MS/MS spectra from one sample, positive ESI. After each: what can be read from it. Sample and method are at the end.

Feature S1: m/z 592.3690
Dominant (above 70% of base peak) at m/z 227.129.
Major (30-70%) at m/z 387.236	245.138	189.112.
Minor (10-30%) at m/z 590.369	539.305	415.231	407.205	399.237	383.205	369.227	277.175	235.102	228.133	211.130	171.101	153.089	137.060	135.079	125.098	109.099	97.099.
C29H54NO11+; most likely C29H50O11 as [M+NH4]+. No structure assigned. A better scan would help confirm this. Estimated probability 0.88. Retention time: 5.2 min.
Peaks:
415.231: C21H35O8+ (loss of C8H19NO3)
399.237: C21H35O7+ (loss of C8H19NO4)
387.236: C20H35O7+
369.227: C20H33O6+
245.138: C12H21O5+
227.129: C12H19O4+
189.112: C9H17O4+
171.101: C9H15O3+
137.060: C8H9O2+

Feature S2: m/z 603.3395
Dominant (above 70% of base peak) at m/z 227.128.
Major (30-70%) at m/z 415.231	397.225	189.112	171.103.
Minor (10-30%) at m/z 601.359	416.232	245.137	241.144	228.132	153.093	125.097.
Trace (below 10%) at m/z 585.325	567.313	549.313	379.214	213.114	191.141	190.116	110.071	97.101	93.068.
Best ion formula, uncertain: C30H51O12+. Retention time: 5.3 min.
Peaks:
585.325: C30H49O11+ (loss of H2O)
567.313: C30H47O10+ (loss of 2 H2O)
415.231: C21H35O8+ (loss of C9H16O4)
397.225: C21H33O7+
379.214: C21H31O6+
245.137: C12H21O5+
241.144: C13H21O4+
227.128: C12H19O4+
189.112: C9H17O4+
125.097: C8H13O+
97.101: C7H13+

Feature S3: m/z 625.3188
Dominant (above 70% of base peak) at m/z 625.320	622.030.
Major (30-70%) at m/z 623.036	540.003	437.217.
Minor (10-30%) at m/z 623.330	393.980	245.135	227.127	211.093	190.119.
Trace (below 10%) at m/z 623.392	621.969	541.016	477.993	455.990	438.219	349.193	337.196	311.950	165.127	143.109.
Best ion formula, uncertain: C30H50NaO12+. A better scan would help confirm this. Some main peaks are unassigned, so the spectrum may be mixed. Retention time: 5.3 min.

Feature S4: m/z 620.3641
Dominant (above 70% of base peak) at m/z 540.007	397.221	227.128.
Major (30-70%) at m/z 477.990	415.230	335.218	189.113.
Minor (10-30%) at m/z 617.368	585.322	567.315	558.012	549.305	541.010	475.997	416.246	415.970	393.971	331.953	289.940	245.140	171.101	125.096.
Composition C30H54NO12+; not identified further. Retention time: 5.3 min.

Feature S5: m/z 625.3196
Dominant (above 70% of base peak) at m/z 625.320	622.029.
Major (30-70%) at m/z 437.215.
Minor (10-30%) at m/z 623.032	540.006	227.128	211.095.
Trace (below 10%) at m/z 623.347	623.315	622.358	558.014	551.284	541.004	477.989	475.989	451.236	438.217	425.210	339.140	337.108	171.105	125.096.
Composition C30H50NaO12+; not identified further. Retention time: 5.3 min.

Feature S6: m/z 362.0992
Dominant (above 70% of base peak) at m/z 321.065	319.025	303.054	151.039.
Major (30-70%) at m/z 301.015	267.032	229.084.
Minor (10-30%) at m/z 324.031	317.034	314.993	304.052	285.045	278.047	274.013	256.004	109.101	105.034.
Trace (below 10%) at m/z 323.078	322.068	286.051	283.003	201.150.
Fragments with one fitting formula: 109.101 C8H13+. Formula: undetermined. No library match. Retention time: 5.4 min.

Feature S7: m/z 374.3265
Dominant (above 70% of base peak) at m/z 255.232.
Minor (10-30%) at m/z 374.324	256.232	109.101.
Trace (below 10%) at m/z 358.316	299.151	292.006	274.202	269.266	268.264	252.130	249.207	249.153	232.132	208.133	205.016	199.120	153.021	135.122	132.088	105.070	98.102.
Best ion formula, uncertain: C21H44NO4+. A better scan would help confirm this. Estimated probability 0.78. Retention time: 5.8 min.
Peaks:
374.324: C21H44NO4+ (precursor)
274.202: C14H28NO4+ (loss of C7H16)
268.264: C17H34NO+ (loss of C4H10O3)
255.232: C16H31O2+ (loss of C5H13NO2)
249.207: C13H29O4+ (loss of C8H15N)
109.101: C8H13+
105.070: C8H9+

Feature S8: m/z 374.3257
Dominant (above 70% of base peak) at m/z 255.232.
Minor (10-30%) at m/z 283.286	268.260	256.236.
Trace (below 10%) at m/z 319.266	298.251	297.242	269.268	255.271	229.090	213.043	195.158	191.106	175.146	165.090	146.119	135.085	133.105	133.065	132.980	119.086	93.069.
Best ion formula, uncertain: C21H44NO4+. Estimated probability 0.52. Retention time: 5.8 min.
Peaks:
297.242: C18H33O3+ (loss of C3H11NO)
255.232: C16H31O2+ (loss of C5H13NO2)
133.065: C9H9O+
119.086: C9H11+
93.069: C7H9+

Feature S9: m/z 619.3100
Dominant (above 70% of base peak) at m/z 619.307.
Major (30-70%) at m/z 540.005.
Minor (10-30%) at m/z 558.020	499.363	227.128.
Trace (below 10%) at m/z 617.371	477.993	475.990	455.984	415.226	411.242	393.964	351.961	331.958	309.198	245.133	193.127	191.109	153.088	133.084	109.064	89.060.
Fragments with one fitting formula: 89.060 C4H9O2+. Possible markers: 89.060 (polyethylene glycol unit). Formula: undetermined. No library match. Retention time: 5.9 min.

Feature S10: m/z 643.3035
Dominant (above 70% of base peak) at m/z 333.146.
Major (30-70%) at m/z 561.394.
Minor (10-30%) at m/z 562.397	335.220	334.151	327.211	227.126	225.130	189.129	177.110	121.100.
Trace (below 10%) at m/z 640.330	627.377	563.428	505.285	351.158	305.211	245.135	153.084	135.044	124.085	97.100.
Best ion formula, uncertain: C40H44NaO6+. A better scan would help confirm this. Estimated probability 0.78. Retention time: 6.0 min.
Peaks:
333.146: C20H22NaO3+
327.211: C25H27+
245.135: C10H22NaO5+
227.126: C10H20NaO4+
135.044: C8H7O2+
97.100: C7H13+

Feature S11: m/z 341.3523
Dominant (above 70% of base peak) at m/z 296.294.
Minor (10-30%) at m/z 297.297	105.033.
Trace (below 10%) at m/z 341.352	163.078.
C21H45N2O+; most likely C21H44N2O as [M+H]+. No structure assigned. A better scan would help confirm this. Estimated probability 0.91. Retention time: 6.0 min.
Structure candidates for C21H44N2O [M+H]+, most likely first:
N-[3-(dimethylamino)propyl]hexadecanamide, CCCCCCCCCCCCCCCC(=O)NCCCN(C)C 0.40
N-[2-(dimethylamino)ethyl]heptadecanamide, CCCCCCCCCCCCCCCCC(=O)NCCN(C)C 0.05
other 0.55
Peaks:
341.352: C21H45N2O+ (precursor)
296.294: C19H38NO+ (loss of C2H7N)

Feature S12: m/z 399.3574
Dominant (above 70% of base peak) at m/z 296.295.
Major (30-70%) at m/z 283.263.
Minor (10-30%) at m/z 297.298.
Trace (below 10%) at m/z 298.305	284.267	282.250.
Likely pendecamaine, CCCCCCCCCCCCCCCC(=O)NCCC[N+](C)(C)CC(=O)[O-] or a close isomer (C23H46N2O3, [M+H]+). Estimated probability 0.81. Retention time: 6.1 min.
Structure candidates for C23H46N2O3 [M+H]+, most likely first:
pendecamaine, CCCCCCCCCCCCCCCC(=O)NCCC[N+](C)(C)CC(=O)[O-] 0.81
other 0.19
Peaks:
296.295: C19H38NO+ (loss of C4H9NO2)
283.263: C18H35O2+ (loss of C5H12N2O)

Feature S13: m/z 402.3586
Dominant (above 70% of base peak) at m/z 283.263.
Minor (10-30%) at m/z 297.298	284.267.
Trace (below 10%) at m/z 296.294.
Best ion formula, uncertain: C23H48NO4+. A better scan would help confirm this. Estimated probability 0.70. Retention time: 6.1 min.
Peaks:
296.294: C19H38NO+ (loss of C4H10O3)
283.263: C18H35O2+ (loss of C5H13NO2)

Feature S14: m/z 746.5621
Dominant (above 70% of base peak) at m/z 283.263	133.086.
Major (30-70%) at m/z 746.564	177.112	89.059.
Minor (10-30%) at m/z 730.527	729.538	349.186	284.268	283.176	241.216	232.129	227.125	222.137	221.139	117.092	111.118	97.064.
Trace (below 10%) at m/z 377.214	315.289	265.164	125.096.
Tentatively CCCCCCCCCCCCCOCCOCCOCCOCCOCCOCCOCCOCCOCCOCCOCCOCCO or a related isomer (C37H76O13, [M+NH4]+). Estimated probability 0.51. Retention time: 6.5 min.
Structure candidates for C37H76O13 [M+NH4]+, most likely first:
CCCCCCCCCCCCCOCCOCCOCCOCCOCCOCCOCCOCCOCCOCCOCCOCCO 0.36
CC(C)CCCCCCCCCCOCCOCCOCCOCCOCCOCCOCCOCCOCCOCCOCCOCCO 0.07
CCCCCCC(CCCCC)COCCOCCOCCOCCOCCOCCOCCOCCOCCOCCOCCOCCO 0.04
other 0.53
Peaks:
746.564: C37H80NO13+ (precursor)
729.538: C37H77O13+ (loss of NH3)
349.186: C16H29O8+
315.289: C19H39O3+
283.263: C18H35O2+
283.176: C12H27O7+
265.164: C12H25O6+
241.216: C15H29O2+
221.139: C10H21O5+
177.112: C8H17O4+
133.086: C6H13O3+
125.096: C8H13O+
117.092: C6H13O2+
111.118: C8H15+
89.059: C4H9O2+

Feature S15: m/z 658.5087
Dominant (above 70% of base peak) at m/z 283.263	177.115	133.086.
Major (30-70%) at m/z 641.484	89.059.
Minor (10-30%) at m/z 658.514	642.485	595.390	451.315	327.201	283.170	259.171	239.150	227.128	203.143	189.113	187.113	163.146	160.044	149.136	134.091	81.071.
Best ion formula, uncertain: C33H72NO11+. Estimated probability 0.66. Retention time: 6.5 min.
Peaks:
658.514: C33H72NO11+ (precursor)
641.484: C33H69O11+ (loss of NH3)
327.201: C14H31O8+
283.263: C18H35O2+
283.170: C19H23O2+
239.150: C10H23O6+
227.128: C12H19O4+
203.143: C14H19O+
189.113: C9H17O4+
177.115: C11H15NO+•
133.086: C6H13O3+
89.059: C4H9O2+
81.071: C6H9+

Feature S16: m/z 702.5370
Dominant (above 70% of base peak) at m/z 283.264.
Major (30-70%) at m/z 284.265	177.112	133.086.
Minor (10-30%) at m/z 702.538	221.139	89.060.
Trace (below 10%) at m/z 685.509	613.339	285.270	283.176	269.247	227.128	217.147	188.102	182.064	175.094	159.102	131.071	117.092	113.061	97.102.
Tentatively CCCCCCCCCCCCCOCCOCCOCCOCCOCCOCCOCCOCCOCCOCCOCCO or a related isomer (C35H72O12, [M+NH4]+). Estimated probability 0.50. Retention time: 6.5 min.
Structure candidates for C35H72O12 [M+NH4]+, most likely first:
CCCCCCCCCCCCCOCCOCCOCCOCCOCCOCCOCCOCCOCCOCCOCCO 0.39
CC(C)CCCCCCCCCCOCCOCCOCCOCCOCCOCCOCCOCCOCCOCCOCCO 0.07
other 0.54
Peaks:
702.538: C35H76NO12+ (precursor)
685.509: C35H73O12+ (loss of NH3)
283.264: C18H35O2+
283.176: C12H27O7+
269.247: C17H33O2+
227.128: C12H19O4+
221.139: C10H21O5+
177.112: C8H17O4+
159.102: C8H15O3+
133.086: C6H13O3+
131.071: C6H11O3+
117.092: C6H13O2+
113.061: C6H9O2+
97.102: C7H13+
89.060: C4H9O2+

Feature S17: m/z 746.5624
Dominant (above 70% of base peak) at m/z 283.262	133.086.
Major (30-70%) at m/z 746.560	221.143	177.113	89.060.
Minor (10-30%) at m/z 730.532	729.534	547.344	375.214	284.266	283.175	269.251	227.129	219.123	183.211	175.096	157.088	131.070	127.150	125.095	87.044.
Tentatively CCCCCCCCCCCCCOCCOCCOCCOCCOCCOCCOCCOCCOCCOCCOCCOCCO or a related isomer (C37H76O13, [M+NH4]+). Estimated probability 0.50. Retention time: 6.6 min.
Structure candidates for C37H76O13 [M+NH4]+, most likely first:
CCCCCCCCCCCCCOCCOCCOCCOCCOCCOCCOCCOCCOCCOCCOCCOCCO 0.23
CC(C)CCCCCCCCCCOCCOCCOCCOCCOCCOCCOCCOCCOCCOCCOCCOCCO 0.07
other 0.70
Peaks:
746.560: C37H80NO13+ (precursor)
730.532: C36H76NO13+ (loss of CH4)
729.534: C37H77O13+ (loss of NH3)
283.262: C18H35O2+
283.175: C12H27O7+
227.129: C12H19O4+
219.123: C10H19O5+
183.211: C13H27+
177.113: C8H17O4+
175.096: C8H15O4+
157.088: C11H11N+•
133.086: C6H13O3+
131.070: C6H11O3+
125.095: C8H13O+
89.060: C4H9O2+
87.044: C4H7O2+

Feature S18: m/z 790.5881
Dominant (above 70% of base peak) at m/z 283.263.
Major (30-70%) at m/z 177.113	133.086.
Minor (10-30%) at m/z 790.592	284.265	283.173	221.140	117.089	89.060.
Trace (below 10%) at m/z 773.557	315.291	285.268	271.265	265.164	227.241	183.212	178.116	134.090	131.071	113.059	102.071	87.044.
Tentatively CCCCCCCCCCCCCOCCOCCOCCOCCOCCOCCOCCOCCOCCOCCOCCOCCOCCO or a related isomer (C39H80O14, [M+NH4]+). Class: Organooxygen compounds. Estimated probability 0.51. Retention time: 6.6 min.
Structure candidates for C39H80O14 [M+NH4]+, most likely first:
CCCCCCCCCCCCCOCCOCCOCCOCCOCCOCCOCCOCCOCCOCCOCCOCCOCCO 0.41
CC(C)CCCCCCCCCCOCCOCCOCCOCCOCCOCCOCCOCCOCCOCCOCCOCCOCCO 0.05
other 0.54
Peaks:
790.592: C39H84NO14+ (precursor)
315.291: C19H39O3+
283.263: C18H35O2+
271.265: C17H35O2+
265.164: C12H25O6+
221.140: C10H21O5+
183.212: C13H27+
177.113: C8H17O4+
133.086: C6H13O3+
131.071: C6H11O3+
89.060: C4H9O2+
87.044: C4H7O2+

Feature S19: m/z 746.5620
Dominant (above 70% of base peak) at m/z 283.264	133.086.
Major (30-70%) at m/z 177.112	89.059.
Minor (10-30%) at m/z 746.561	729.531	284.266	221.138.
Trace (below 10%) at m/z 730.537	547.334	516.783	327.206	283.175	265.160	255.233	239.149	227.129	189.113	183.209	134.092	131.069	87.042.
Tentatively CCCCCCCCCCCCCOCCOCCOCCOCCOCCOCCOCCOCCOCCOCCOCCOCCO or a related isomer (C37H76O13, [M+NH4]+). Class: Organooxygen compounds. Estimated probability 0.51. Retention time: 6.6 min.
Structure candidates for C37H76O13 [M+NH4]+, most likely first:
CCCCCCCCCCCCCOCCOCCOCCOCCOCCOCCOCCOCCOCCOCCOCCOCCO 0.36
CC(C)CCCCCCCCCCOCCOCCOCCOCCOCCOCCOCCOCCOCCOCCOCCOCCO 0.07
CCCCCCC(CCCCC)COCCOCCOCCOCCOCCOCCOCCOCCOCCOCCOCCOCCO 0.04
other 0.53
Peaks:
746.561: C37H80NO13+ (precursor)
547.334: C24H51O13+ (loss of C13H29N)
283.264: C18H35O2+
283.175: C12H27O7+
265.160: C19H21O+
255.233: C16H31O2+
239.149: C10H23O6+
227.129: C12H19O4+
221.138: C10H21O5+
189.113: C9H17O4+
177.112: C8H17O4+
133.086: C6H13O3+
89.059: C4H9O2+

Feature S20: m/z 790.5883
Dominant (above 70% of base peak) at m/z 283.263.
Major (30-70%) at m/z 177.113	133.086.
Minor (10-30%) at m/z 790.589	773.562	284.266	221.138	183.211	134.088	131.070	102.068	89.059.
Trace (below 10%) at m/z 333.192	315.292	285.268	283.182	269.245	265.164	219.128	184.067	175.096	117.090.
Tentatively CCCCCCCCCCCCCOCCOCCOCCOCCOCCOCCOCCOCCOCCOCCOCCOCCOCCO or a related isomer (C39H80O14, [M+NH4]+). Estimated probability 0.51. Retention time: 6.6 min.
Structure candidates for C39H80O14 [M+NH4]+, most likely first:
CCCCCCCCCCCCCOCCOCCOCCOCCOCCOCCOCCOCCOCCOCCOCCOCCOCCO 0.41
CC(C)CCCCCCCCCCOCCOCCOCCOCCOCCOCCOCCOCCOCCOCCOCCOCCOCCO 0.05
other 0.54
Peaks:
790.589: C39H84NO14+ (precursor)
773.562: C39H81O14+ (loss of NH3)
333.192: C16H29O7+
283.263: C18H35O2+
265.164: C12H25O6+
221.138: C10H21O5+
183.211: C13H27+
177.113: C8H17O4+
175.096: C8H15O4+
133.086: C6H13O3+
131.070: C6H11O3+

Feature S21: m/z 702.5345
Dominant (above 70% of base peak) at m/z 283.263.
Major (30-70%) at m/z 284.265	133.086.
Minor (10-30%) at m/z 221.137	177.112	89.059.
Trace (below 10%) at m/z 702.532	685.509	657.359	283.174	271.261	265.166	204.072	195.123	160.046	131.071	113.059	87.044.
Tentatively CCCCCCCCCCCCCOCCOCCOCCOCCOCCOCCOCCOCCOCCOCCOCCO or a related isomer (C35H72O12, [M+NH4]+). Estimated probability 0.51. Retention time: 6.7 min.
Structure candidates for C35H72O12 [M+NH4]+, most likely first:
CCCCCCCCCCCCCOCCOCCOCCOCCOCCOCCOCCOCCOCCOCCOCCO 0.39
CC(C)CCCCCCCCCCOCCOCCOCCOCCOCCOCCOCCOCCOCCOCCOCCO 0.07
other 0.54
Peaks:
702.532: C35H76NO12+ (precursor)
685.509: C35H73O12+ (loss of NH3)
283.263: C18H35O2+
283.174: C12H27O7+
265.166: C12H25O6+
195.123: C8H19O5+
177.112: C8H17O4+
133.086: C6H13O3+
131.071: C6H11O3+
113.059: C6H9O2+
89.059: C4H9O2+
87.044: C4H7O2+

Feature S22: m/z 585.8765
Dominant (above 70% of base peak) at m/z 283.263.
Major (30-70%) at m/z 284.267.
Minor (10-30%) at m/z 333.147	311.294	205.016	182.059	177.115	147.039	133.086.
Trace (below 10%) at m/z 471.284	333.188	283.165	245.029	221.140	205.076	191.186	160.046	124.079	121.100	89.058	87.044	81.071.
Fragments with one fitting formula: 87.044 C4H7O2+, 81.071 C6H9+. Formula: undetermined. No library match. Retention time: 6.9 min.

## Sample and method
Source: Homo sapiens
Acquired on: maXis
Clinical group: transplant recipients, chronic illness
Time: lab visit
Method: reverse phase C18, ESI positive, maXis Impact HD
Side: Right
Treatment: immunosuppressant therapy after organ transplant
Extract: methanol 100%
Material: face skin swab
Dataset: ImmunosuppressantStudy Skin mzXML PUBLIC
